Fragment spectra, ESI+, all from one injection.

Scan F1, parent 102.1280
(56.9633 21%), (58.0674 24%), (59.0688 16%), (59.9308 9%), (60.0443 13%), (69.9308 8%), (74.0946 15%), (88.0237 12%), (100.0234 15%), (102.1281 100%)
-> Composition C6H16N+; not identified further. This scan alone may not settle the call. Some main peaks are unassigned, so the spectrum may be mixed. RT 550 s.

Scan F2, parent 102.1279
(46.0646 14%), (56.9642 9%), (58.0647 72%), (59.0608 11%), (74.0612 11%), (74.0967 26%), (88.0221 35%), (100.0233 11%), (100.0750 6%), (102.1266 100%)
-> Tentatively Triethylamine, CCN(CC)CC (C6H15N, [M+H]+). Likely class: Organonitrogen compounds. RT 551 s.
Structure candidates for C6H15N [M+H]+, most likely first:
  Triethylamine, CCN(CC)CC (62%)
  none of these (38%)
Fragment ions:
  m/z 102.1266 C6H16N+ (precursor)
  m/z 74.0967 C4H12N+ (loss of C2H4)
  m/z 58.0647 C3H8N+ (loss of C3H8)
  m/z 46.0646 C2H8N+ (loss of C4H8)

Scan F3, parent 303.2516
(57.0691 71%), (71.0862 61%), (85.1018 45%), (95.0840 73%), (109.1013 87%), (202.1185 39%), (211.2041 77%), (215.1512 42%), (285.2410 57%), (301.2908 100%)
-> Composition C17H35O4+; not identified further. Some main peaks are unassigned, so the spectrum may be mixed. RT 554 s.

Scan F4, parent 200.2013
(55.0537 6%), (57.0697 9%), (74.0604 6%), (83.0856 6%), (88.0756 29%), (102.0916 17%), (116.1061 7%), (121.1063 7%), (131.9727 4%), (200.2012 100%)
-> C12H26NO+; most likely C12H25NO as [M+H]+. No structure assigned. RT 557 s.
Structure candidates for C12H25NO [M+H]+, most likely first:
  Dodecanamide, CCCCCCCCCCCC(N)=O (47%)
  none of these (53%)
Fragment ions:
  m/z 200.2012 C12H26NO+ (precursor)
  m/z 116.1061 C6H14NO+ (loss of C6H12)
  m/z 102.0916 C5H12NO+ (loss of C7H14)
  m/z 88.0756 C4H10NO+
  m/z 83.0856 C6H11+
  m/z 74.0604 C3H8NO+
  m/z 57.0697 C4H9+
  m/z 55.0537 C4H7+

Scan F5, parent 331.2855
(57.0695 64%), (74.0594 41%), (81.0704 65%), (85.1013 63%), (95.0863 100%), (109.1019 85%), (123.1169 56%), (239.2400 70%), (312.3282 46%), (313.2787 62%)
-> Tentative composition C19H39O4+. RT 558 s.
Fragment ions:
  m/z 123.1169 C9H15+
  m/z 109.1019 C8H13+
  m/z 95.0863 C7H11+
  m/z 85.1013 C6H13+
  m/z 81.0704 C6H9+
  m/z 57.0695 C4H9+

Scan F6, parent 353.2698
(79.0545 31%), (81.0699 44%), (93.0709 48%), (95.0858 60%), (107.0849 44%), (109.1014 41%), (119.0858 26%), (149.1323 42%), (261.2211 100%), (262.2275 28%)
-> A weak lead: MG 18:3, C21H36O4, [M+H]+. RT 559 s.
Fragment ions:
  m/z 261.2211 C18H29O+ (loss of C3H8O3)
  m/z 149.1323 C11H17+
  m/z 119.0858 C9H11+
  m/z 109.1014 C8H13+
  m/z 107.0849 C8H11+
  m/z 95.0858 C7H11+
  m/z 93.0709 C7H9+
  m/z 81.0699 C6H9+
  m/z 79.0545 C6H7+

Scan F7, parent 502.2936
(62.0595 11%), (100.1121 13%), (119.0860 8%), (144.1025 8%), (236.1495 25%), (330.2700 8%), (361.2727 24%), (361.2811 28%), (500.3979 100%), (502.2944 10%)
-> Fragments with one fitting formula: 144.1025 C7H14NO2+, 119.0860 C9H11+, 100.1121 C6H14N+, 62.0595 C2H8NO+. RT 559 s.

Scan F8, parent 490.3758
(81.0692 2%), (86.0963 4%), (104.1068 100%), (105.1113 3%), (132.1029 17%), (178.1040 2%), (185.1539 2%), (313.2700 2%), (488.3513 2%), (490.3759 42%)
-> Likely LDGCC 16:0, CCCCCCCCCCCCCCCC(=O)OCC(O)COC(OCC[N+](C)(C)C)C(=O)[O-] or a close isomer (C26H51NO7, [M+H]+). RT 560 s.
Structure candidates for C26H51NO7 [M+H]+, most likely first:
  LDGCC 16:0, CCCCCCCCCCCCCCCC(=O)OCC(O)COC(OCC[N+](C)(C)C)C(=O)[O-] (82%)
  none of these (18%)
Fragment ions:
  m/z 490.3759 C26H52NO7+ (precursor)
  m/z 132.1029 C6H14NO2+
  m/z 104.1068 C5H14NO+
  m/z 86.0963 C5H12N+

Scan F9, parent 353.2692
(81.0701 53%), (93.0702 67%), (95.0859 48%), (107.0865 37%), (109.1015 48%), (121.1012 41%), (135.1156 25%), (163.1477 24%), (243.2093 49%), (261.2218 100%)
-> A weak lead: MG 18:3, C21H36O4, [M+H]+. RT 561 s.
Fragment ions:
  m/z 261.2218 C18H29O+ (loss of C3H8O3)
  m/z 163.1477 C12H19+
  m/z 121.1012 C9H13+
  m/z 109.1015 C8H13+
  m/z 107.0865 C8H11+
  m/z 95.0859 C7H11+
  m/z 93.0702 C7H9+
  m/z 81.0701 C6H9+

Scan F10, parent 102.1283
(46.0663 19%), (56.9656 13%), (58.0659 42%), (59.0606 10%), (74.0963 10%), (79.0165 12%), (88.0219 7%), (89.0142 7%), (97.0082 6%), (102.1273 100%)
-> Tentatively Triethylamine, CCN(CC)CC (C6H15N, [M+H]+). RT 563 s.

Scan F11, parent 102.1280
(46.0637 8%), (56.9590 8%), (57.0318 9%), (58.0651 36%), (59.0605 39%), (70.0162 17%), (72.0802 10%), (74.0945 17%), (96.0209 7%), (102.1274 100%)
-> Composition C6H16N+; not identified further. This scan alone may not settle the call. RT 564 s.

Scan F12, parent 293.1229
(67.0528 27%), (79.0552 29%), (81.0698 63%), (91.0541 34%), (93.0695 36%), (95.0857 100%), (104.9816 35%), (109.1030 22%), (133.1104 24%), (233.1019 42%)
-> Tentative composition C12H21O8+. RT 566 s.

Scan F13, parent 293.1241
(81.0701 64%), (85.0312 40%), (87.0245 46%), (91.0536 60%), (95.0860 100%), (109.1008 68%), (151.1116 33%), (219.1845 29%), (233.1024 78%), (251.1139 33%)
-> Losses from the precursor: C2H2O to 251.1139. Fragments with one fitting formula: 109.1008 C8H13+, 95.0860 C7H11+, 91.0536 C7H7+, 81.0701 C6H9+. Commonly read as 91.0536 (benzyl or tropylium), though other structures fit. Tentative formulas, best first: C13H17N4O4+ (52% of fragment height); C12H21O8+ (52% of fragment height). RT 566 s.

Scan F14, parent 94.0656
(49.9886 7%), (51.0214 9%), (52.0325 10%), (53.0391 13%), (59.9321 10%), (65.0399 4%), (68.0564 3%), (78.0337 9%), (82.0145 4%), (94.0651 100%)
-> Composition C6H8N+; not identified further. This scan alone may not settle the call. RT 568 s.

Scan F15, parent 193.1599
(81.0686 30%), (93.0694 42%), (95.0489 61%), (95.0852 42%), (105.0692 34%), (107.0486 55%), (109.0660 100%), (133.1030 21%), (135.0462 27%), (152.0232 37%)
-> Fragments with one fitting formula: 105.0692 C8H9+, 95.0852 C7H11+, 93.0694 C7H9+. RT 570 s.

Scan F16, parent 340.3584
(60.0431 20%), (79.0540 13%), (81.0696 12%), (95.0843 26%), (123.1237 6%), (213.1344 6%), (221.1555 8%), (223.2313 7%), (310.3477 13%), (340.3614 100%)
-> Losses from the precursor: CH2O to 310.3477. Fragments with one fitting formula: 81.0696 C6H9+, 79.0540 C6H7+. RT 572 s.

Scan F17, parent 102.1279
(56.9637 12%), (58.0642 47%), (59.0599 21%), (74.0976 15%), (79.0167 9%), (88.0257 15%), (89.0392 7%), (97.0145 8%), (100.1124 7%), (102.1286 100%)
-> Composition C6H16N+; not identified further. This scan alone may not settle the call. RT 573 s.

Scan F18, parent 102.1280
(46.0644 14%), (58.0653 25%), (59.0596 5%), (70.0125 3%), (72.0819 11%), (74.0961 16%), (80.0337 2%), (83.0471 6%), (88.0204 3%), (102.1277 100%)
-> Tentatively Triethylamine, CCN(CC)CC (C6H15N, [M+H]+). Likely class: Organonitrogen compounds. This scan alone may not settle the call. RT 574 s.
Structure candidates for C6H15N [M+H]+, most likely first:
  Triethylamine, CCN(CC)CC (61%)
  none of these (39%)
Fragment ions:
  m/z 102.1277 C6H16N+ (precursor)
  m/z 74.0961 C4H12N+ (loss of C2H4)
  m/z 58.0653 C3H8N+ (loss of C3H8)
  m/z 46.0644 C2H8N+ (loss of C4H8)

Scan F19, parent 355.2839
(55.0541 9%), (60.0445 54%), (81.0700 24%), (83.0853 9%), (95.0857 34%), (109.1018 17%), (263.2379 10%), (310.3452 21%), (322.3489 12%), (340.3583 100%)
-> C21H39O4+; most likely C21H38O4 as [M+H]+. No structure assigned. Some main peaks are unassigned, so the spectrum may be mixed. RT 575 s.

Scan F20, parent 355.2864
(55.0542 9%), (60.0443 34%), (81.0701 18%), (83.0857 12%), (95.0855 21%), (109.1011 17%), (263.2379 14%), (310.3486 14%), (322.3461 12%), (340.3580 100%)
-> C21H39O4+; most likely C21H38O4 as [M+H]+. No structure assigned. Some main peaks are unassigned, so the spectrum may be mixed. RT 575 s.

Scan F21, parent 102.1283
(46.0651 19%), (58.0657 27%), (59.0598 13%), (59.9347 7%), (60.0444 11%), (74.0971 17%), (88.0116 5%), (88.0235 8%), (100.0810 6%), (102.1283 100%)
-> Losses from the precursor: C2H4 to 74.0971, C4H8 to 46.0651. Fragments with one fitting formula: 74.0971 C4H12N+, 58.0657 C3H8N+, 46.0651 C2H8N+. RT 576 s.

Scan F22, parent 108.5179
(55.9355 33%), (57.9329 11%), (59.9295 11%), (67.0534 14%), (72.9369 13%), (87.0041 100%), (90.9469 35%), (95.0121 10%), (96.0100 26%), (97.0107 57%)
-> Not annotated. RT 576 s.

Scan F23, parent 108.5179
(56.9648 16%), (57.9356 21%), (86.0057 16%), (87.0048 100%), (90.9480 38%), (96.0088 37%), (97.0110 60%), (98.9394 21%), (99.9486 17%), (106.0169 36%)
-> Unassigned. RT 577 s.

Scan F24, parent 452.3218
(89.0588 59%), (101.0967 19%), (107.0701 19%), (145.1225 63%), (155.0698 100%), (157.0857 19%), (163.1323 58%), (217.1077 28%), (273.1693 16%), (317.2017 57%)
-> Tentatively Bis[2-(2-butoxyethoxy)ethyl] hexandioate, CCCCOCCOCCOC(=O)CCCCC(=O)OCCOCCOCCCC (C22H42O8, [M+NH4]+). RT 578 s.
Structure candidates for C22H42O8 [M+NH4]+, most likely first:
  Bis[2-(2-butoxyethoxy)ethyl] hexandioate, CCCCOCCOCCOC(=O)CCCCC(=O)OCCOCCOCCCC (56%)
  bis[2-(2-butoxyethoxy)ethyl] 2-propylpropanedioate, CCCCOCCOCCOC(=O)C(CCC)C(=O)OCCOCCOCCCC (3%)
  none of these (41%)
Fragment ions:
  m/z 217.1077 C10H17O5+
  m/z 163.1323 C8H19O3+
  m/z 157.0857 C8H13O3+
  m/z 155.0698 C8H11O3+
  m/z 145.1225 C8H17O2+
  m/z 107.0701 C4H11O3+
  m/z 101.0967 C6H13O+
  m/z 89.0588 C4H9O2+

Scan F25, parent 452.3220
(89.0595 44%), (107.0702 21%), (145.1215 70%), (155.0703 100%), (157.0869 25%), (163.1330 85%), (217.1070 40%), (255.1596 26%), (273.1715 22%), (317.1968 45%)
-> Tentatively Bis[2-(2-butoxyethoxy)ethyl] hexandioate, CCCCOCCOCCOC(=O)CCCCC(=O)OCCOCCOCCCC (C22H42O8, [M+NH4]+). RT 580 s.
Structure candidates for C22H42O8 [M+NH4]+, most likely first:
  Bis[2-(2-butoxyethoxy)ethyl] hexandioate, CCCCOCCOCCOC(=O)CCCCC(=O)OCCOCCOCCCC (55%)
  bis[2-(2-butoxyethoxy)ethyl] 2-propylpropanedioate, CCCCOCCOCCOC(=O)C(CCC)C(=O)OCCOCCOCCCC (3%)
  none of these (42%)
Fragment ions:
  m/z 217.1070 C10H17O5+
  m/z 163.1330 C8H19O3+
  m/z 157.0869 C8H13O3+
  m/z 155.0703 C8H11O3+
  m/z 145.1215 C8H17O2+
  m/z 107.0702 C4H11O3+
  m/z 89.0595 C4H9O2+

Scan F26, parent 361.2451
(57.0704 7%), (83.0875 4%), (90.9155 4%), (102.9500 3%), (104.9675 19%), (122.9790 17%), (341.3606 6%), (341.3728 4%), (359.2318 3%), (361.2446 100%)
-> Fragments with one fitting formula: 57.0704 C4H9+. RT 585 s.

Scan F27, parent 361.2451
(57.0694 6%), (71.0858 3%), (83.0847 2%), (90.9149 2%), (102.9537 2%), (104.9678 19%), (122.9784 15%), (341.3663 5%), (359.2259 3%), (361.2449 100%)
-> Fragments with one fitting formula: 83.0847 C6H11+, 71.0858 C5H11+, 57.0694 C4H9+. RT 586 s.

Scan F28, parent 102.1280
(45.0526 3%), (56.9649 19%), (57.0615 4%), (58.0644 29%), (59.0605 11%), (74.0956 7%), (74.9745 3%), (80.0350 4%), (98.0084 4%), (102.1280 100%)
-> Tentatively Triethylamine, CCN(CC)CC (C6H15N, [M+H]+). RT 586 s.

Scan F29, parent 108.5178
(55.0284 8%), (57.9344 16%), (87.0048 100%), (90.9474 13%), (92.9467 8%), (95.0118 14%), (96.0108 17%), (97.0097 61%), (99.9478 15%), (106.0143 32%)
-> No annotation. RT 586 s.

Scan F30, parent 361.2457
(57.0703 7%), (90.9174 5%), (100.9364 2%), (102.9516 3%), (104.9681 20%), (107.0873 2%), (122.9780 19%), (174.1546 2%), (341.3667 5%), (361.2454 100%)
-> Fragments with one fitting formula: 57.0703 C4H9+. RT 587 s.

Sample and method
Organism: Dictyotales
Acquired on: UHPLC-ESI-MS qTof
Preparation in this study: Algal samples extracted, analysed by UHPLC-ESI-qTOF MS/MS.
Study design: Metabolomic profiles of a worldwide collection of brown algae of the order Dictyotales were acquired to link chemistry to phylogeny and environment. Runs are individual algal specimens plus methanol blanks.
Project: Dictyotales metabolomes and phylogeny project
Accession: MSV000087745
